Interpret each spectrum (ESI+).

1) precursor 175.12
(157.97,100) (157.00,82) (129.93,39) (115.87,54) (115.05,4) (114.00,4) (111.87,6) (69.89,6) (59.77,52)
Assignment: Best ion formula, uncertain: C6H15N4O2+. The call may need more than this one scan. tR 11.7 min. Collision energy 35.

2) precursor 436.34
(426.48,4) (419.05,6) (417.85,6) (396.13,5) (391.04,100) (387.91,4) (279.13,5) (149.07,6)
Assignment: Best ion formula, uncertain: C26H46NO4+. The call may need more than this one scan. tR 8.9 min. Collision energy 35.

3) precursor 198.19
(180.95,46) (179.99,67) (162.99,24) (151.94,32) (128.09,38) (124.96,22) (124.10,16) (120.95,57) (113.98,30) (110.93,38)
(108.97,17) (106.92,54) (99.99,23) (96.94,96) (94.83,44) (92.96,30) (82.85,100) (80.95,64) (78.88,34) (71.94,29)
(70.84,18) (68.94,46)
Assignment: Best ion formula, uncertain: C12H24NO+. The call may need more than this one scan. tR 17.1 min. Collision energy 35.

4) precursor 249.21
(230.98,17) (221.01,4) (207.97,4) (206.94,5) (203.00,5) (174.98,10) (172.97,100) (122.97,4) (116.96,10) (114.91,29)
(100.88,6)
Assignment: Best ion formula, uncertain: C13H29O4+. The call may need more than this one scan. tR 8.7 min. Collision energy 35.

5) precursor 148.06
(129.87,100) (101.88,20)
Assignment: Best ion formula, uncertain: C5H10NO4+. The call may need more than this one scan. tR 12.3 min. Collision energy 35.

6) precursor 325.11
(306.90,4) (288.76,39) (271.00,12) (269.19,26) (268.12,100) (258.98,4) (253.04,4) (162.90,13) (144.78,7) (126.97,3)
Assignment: Best ion formula, uncertain: C12H21O10+. The call may need more than this one scan. tR 13.1 min. Collision energy 35.

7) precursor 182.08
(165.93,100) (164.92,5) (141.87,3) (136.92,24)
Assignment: Best ion formula, uncertain: C9H12NO3+. The call may need more than this one scan. tR 18.4 min. Collision energy 35.

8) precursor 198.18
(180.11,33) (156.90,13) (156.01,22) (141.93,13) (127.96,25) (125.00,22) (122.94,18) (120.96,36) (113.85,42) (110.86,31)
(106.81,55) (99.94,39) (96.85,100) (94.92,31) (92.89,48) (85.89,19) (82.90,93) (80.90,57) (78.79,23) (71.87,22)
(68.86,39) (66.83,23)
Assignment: Best ion formula, uncertain: C12H24NO+. The call may need more than this one scan. tR 8.7 min. Collision energy 35.

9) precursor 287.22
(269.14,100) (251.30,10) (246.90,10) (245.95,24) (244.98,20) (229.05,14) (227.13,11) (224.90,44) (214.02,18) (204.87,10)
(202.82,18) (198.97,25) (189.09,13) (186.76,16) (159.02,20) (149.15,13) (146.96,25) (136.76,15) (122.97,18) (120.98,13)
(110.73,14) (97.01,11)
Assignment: Best ion formula, uncertain: C16H31O4+. The call may need more than this one scan. tR 8.5 min. Collision energy 35.

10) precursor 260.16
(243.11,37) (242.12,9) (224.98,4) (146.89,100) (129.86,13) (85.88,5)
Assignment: Best ion formula, uncertain: C11H22N3O4+. The call may need more than this one scan. tR 14.9 min. Collision energy 35.

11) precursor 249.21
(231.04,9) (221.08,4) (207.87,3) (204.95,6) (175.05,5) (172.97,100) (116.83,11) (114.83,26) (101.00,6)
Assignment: Best ion formula, uncertain: C13H29O4+. The call may need more than this one scan. tR 8.3 min. Collision energy 35.

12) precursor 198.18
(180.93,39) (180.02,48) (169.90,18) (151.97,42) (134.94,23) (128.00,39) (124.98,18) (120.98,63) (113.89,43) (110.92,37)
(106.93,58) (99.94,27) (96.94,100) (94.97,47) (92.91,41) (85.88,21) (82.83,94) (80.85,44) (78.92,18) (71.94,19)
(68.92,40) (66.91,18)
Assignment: Best ion formula, uncertain: C12H24NO+. The call may need more than this one scan. tR 18.0 min. Collision energy 35.

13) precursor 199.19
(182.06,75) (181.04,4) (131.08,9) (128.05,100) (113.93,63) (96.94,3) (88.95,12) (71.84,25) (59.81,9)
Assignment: Best ion formula, uncertain: C10H23N4+. The call may need more than this one scan. tR 18.6 min. Collision energy 35.

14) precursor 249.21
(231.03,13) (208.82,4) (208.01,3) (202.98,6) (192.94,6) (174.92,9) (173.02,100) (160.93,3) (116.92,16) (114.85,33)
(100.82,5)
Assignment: Best ion formula, uncertain: C13H29O4+. The call may need more than this one scan. tR 8.3 min. Collision energy 35.

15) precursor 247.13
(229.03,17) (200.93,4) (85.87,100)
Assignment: Best ion formula, uncertain: C10H19N2O5+. The call may need more than this one scan. tR 16.3 min. Collision energy 35.

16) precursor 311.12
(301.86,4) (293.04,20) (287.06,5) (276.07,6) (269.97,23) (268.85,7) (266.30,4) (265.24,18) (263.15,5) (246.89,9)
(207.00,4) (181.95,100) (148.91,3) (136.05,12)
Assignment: Best ion formula, uncertain: C14H19N2O6+. The call may need more than this one scan. tR 18.2 min. Collision energy 35.

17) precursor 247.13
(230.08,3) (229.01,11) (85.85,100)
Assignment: Best ion formula, uncertain: C10H19N2O5+. The call may need more than this one scan. tR 16.5 min. Collision energy 35.

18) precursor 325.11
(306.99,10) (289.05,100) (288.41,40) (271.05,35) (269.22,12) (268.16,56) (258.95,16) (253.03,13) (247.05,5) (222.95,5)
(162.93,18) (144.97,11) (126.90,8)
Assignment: Best ion formula, uncertain: C12H21O10+. The call may need more than this one scan. tR 12.4 min. Collision energy 35.

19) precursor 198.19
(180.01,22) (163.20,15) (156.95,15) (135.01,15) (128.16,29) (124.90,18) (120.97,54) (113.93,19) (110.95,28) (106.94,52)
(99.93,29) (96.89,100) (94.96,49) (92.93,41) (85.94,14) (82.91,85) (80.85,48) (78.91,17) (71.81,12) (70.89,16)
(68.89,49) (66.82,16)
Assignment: Best ion formula, uncertain: C12H24NO+. The call may need more than this one scan. tR 8.1 min. Collision energy 35.

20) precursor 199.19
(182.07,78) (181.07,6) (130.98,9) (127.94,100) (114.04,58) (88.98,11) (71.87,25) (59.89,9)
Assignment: Best ion formula, uncertain: C10H23N4+. The call may need more than this one scan. tR 18.5 min. Collision energy 35.

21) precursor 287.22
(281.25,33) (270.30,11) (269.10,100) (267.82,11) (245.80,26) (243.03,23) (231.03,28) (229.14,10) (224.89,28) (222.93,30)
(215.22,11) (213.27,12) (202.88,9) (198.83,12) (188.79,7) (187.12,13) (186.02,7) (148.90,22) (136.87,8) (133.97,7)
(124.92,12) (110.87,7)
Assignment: Best ion formula, uncertain: C16H31O4+. The call may need more than this one scan. tR 8.9 min. Collision energy 35.

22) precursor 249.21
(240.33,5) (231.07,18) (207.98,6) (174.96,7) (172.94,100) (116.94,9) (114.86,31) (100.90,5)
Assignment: Best ion formula, uncertain: C13H29O4+. The call may need more than this one scan. tR 8.8 min. Collision energy 35.

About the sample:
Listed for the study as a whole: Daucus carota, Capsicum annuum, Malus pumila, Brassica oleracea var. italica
MS platform: LTQ-FT (Thermo Fisher Scientific)
Run details: isolate: KDRI2022_SE62_KP013; tissue: shoot; organism: Spinacia oleracea
Data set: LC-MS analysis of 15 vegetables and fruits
